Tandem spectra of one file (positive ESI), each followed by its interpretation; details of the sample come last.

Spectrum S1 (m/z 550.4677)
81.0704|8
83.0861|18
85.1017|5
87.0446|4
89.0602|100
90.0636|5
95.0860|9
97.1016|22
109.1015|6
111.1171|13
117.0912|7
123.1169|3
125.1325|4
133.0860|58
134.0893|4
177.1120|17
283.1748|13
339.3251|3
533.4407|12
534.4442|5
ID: [M+NH4]+ of C30H60O7; a weak lead is CCCCCCCCC=CCCCCCCCCOCCOCCOCCOCCOCCOCCO or something close to it. Estimated probability 0.57. Observed at 6.0 min.
Ranked candidates for C30H60O7 [M+NH4]+: CCCCCCCCC=CCCCCCCCCOCCOCCOCCOCCOCCOCCO: 0.57 | something else: 0.43
Peak formulas, by exact mass: m/z 81.0704 C6H9+ | m/z 83.0861 C6H11+ | m/z 85.1017 C6H13+ | m/z 87.0446 C4H7O2+ | m/z 95.0860 C7H11+ | m/z 97.1016 C7H13+ | m/z 109.1015 C8H13+ | m/z 111.1171 C8H15+ | m/z 117.0912 C6H13O2+ | m/z 125.1325 C9H17+ | m/z 283.1748 C12H27O7+ | m/z 533.4407 C30H61O7+ (loss of NH3)

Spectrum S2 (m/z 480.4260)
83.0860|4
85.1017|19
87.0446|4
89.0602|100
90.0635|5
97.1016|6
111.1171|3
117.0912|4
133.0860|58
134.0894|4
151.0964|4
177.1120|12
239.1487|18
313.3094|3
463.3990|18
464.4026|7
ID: [M+NH4]+ of C26H54O6; a weak lead is 2-[2-[2-[2-(2-hexadecoxyethoxy)ethoxy]ethoxy]ethoxy]ethanol, CCCCCCCCCCCCCCCCOCCOCCOCCOCCOCCO or something close to it. Estimated probability 0.58. Observed at 6.0 min.
Ranked candidates for C26H54O6 [M+NH4]+: 2-[2-[2-[2-(2-hexadecoxyethoxy)ethoxy]ethoxy]ethoxy]ethanol, CCCCCCCCCCCCCCCCOCCOCCOCCOCCOCCO: 0.58 | something else: 0.42
Peak formulas, by exact mass: m/z 83.0860 C6H11+ | m/z 85.1017 C6H13+ | m/z 97.1016 C7H13+ | m/z 117.0912 C6H13O2+ | m/z 151.0964 C6H15O4+ | m/z 239.1487 C10H23O6+ | m/z 463.3990 C26H55O6+ (loss of NH3)

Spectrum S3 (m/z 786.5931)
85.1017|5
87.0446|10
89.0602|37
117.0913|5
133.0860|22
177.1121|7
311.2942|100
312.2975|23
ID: [M+NH4]+ of C40H80O13; a weak lead is CCCCCCCCCCCCCCCCCC(=O)OCCOCCOCCOCCOCCOCCOCCOCCOCCOCCOCCO or something close to it. Estimated probability 0.67. Observed at 6.0 min.
Ranked candidates for C40H80O13 [M+NH4]+: CCCCCCCCCCCCCCCCCC(=O)OCCOCCOCCOCCOCCOCCOCCOCCOCCOCCOCCO: 0.67 | something else: 0.33
Peak formulas, by exact mass: m/z 85.1017 C6H13+ | m/z 87.0446 C4H7O2+ | m/z 89.0602 C4H9O2+ | m/z 117.0913 C6H13O2+ | m/z 177.1121 C8H17O4+ | m/z 311.2942 C20H39O2+

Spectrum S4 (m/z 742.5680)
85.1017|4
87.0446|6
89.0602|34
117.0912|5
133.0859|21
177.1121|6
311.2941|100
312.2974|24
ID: [M+NH4]+ of C38H76O12; a weak lead is CCCCCCCCCCCCCCCCCC(=O)OCCOCCOCCOCCOCCOCCOCCOCCOCCOCCO or something close to it. Estimated probability 0.68. Observed at 6.1 min.
Ranked candidates for C38H76O12 [M+NH4]+: CCCCCCCCCCCCCCCCCC(=O)OCCOCCOCCOCCOCCOCCOCCOCCOCCOCCO: 0.68 | something else: 0.32
Peak formulas, by exact mass: m/z 87.0446 C4H7O2+ | m/z 89.0602 C4H9O2+ | m/z 117.0912 C6H13O2+ | m/z 177.1121 C8H17O4+ | m/z 311.2941 C20H39O2+

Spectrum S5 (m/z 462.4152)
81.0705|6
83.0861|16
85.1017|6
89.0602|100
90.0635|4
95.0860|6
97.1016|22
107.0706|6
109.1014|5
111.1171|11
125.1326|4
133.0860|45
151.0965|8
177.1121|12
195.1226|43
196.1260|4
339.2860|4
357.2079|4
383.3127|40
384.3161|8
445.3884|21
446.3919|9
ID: [M+NH4]+ of C26H52O5; a weak lead is 2-[2-[2-(2-octadec-9-enoxyethoxy)ethoxy]ethoxy]ethanol, CCCCCCCCC=CCCCCCCCCOCCOCCOCCOCCO or something close to it. Estimated probability 0.56. Observed at 6.1 min.
Ranked candidates for C26H52O5 [M+NH4]+: 2-[2-[2-(2-octadec-9-enoxyethoxy)ethoxy]ethoxy]ethanol, CCCCCCCCC=CCCCCCCCCOCCOCCOCCOCCO: 0.56 | something else: 0.44
Peak formulas, by exact mass: m/z 81.0705 C6H9+ | m/z 83.0861 C6H11+ | m/z 85.1017 C6H13+ | m/z 95.0860 C7H11+ | m/z 97.1016 C7H13+ | m/z 107.0706 C4H11O3+ | m/z 109.1014 C8H13+ | m/z 111.1171 C8H15+ | m/z 125.1326 C9H17+ | m/z 151.0965 C6H15O4+ | m/z 195.1226 C8H19O5+ | m/z 445.3884 C26H53O5+ (loss of NH3)

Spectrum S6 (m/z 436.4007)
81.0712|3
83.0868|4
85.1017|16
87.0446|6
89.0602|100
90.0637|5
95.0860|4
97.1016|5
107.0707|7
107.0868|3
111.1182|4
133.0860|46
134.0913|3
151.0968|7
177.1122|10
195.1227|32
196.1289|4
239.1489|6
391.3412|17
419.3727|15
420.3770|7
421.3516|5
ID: [M+NH4]+ of C24H50O5; a weak lead is 2-[2-[2-(2-hexadecoxyethoxy)ethoxy]ethoxy]ethanol, CCCCCCCCCCCCCCCCOCCOCCOCCOCCO or something close to it. Estimated probability 0.50. Observed at 6.1 min.
Ranked candidates for C24H50O5 [M+NH4]+: 2-[2-[2-(2-hexadecoxyethoxy)ethoxy]ethoxy]ethanol, CCCCCCCCCCCCCCCCOCCOCCOCCOCCO: 0.50 | something else: 0.50
Peak formulas, by exact mass: m/z 85.1017 C6H13+ | m/z 87.0446 C4H7O2+ | m/z 95.0860 C7H11+ | m/z 97.1016 C7H13+ | m/z 107.0707 C4H11O3+ | m/z 151.0968 C6H15O4+ | m/z 195.1227 C8H19O5+ | m/z 391.3412 C22H47O5+ (loss of C2H7N) | m/z 419.3727 C24H51O5+ (loss of NH3)

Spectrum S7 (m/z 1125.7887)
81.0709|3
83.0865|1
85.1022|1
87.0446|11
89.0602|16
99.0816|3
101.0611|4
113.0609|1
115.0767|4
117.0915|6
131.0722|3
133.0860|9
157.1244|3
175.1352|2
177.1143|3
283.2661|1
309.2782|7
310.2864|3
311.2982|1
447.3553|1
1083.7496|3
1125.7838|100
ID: Fragments with one fitting formula: 117.0915 C6H13O2+, 89.0602 C4H9O2+, 87.0446 C4H7O2+. Possible markers: 89.0602 (polyethylene glycol unit). Observed at 6.1 min.

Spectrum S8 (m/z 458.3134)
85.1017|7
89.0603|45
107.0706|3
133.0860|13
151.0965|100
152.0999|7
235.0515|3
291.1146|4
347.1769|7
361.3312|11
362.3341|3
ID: [M+NH4]+ of C21H44O7S; a weak lead is 2-[2-(2-pentadecoxyethoxy)ethoxy]ethyl hydrogen sulfate, CCCCCCCCCCCCCCCOCCOCCOCCOS(=O)(=O)O or something close to it. Class: Organic sulfuric acids and derivatives. Estimated probability 0.70. Observed at 6.1 min.
Ranked candidates for C21H44O7S [M+NH4]+: 2-[2-(2-pentadecoxyethoxy)ethoxy]ethyl hydrogen sulfate, CCCCCCCCCCCCCCCOCCOCCOCCOS(=O)(=O)O: 0.70 | something else: 0.30
Peak formulas, by exact mass: m/z 85.1017 C6H13+ | m/z 89.0603 C4H9O2+ | m/z 151.0965 C6H15O4+ | m/z 361.3312 C21H45O4+ (loss of H3NO3S)

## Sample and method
Listed for the study as a whole: Homo sapiens, environmental samples
Instrument: Orbitrap (Q-Exactive)
Preparation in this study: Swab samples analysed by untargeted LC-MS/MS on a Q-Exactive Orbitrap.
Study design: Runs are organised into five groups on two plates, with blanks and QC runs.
Material: swab
